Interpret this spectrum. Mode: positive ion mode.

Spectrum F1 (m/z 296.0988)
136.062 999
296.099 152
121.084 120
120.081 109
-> Tentative composition C11H14N5O5+. Retention time: 4.0 min.
Possible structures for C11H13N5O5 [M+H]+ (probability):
- COC(=O)C1OC(n2cnc3c(N)ncnc32)C(O)C1O (0.15)
- something else (0.85)

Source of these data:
Source: Solanum lycopersicum
Acquired on: Q Exactive
Preparation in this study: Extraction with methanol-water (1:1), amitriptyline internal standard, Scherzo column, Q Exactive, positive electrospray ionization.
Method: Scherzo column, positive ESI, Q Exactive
Material: Skin
Extract: methanol-water (1:1)
Data set: Tomato Endophyte Positive Mode
